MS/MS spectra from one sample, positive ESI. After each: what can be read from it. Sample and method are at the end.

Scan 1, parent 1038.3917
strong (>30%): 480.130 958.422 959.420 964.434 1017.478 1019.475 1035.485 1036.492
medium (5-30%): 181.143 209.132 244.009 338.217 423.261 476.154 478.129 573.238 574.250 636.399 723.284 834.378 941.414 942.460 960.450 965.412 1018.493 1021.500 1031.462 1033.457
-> Ion formula probably C47H65KN7O15S+. Another ion of the same compound would help confirm this. Confidence 0.70. Observed at 3.2 min.
Fragment ions: 964.434 C47H62N7O15+ loss of H3KS; 959.420 C47H64KN6O13+ loss of HNO2S; 181.143 C9H17N4+

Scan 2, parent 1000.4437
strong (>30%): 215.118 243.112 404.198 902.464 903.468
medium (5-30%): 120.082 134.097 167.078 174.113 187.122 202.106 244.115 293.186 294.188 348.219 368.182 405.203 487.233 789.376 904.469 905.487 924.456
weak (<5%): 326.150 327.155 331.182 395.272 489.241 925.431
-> Likely formula C47H65N7O15S ([M+H]+, ion C47H66N7O15S+). Confidence 0.74. Observed at 3.2 min.
Fragment ions: 902.464 C47H64N7O11+ loss of H2O4S; 215.118 C13H15N2O+; 187.122 C12H15N2+; 174.113 C8H16NO3+; 134.097 C9H12N+; 120.082 C8H10N+

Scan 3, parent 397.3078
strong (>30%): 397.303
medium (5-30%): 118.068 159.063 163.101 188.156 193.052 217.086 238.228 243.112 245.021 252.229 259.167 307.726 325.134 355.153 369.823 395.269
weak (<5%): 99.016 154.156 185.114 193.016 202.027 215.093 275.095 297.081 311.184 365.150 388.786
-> Ion formula probably C20H42N2NaO4+. Another ion of the same compound would help confirm this. Observed at 3.1 min.

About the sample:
Source: Cyanobacteria
Mass spectrometer: maXis
Preparation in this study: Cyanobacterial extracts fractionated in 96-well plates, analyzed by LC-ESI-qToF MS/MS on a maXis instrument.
Method: LC-ESI-qToF MS/MS, maXis
Project: Cyanobacteria
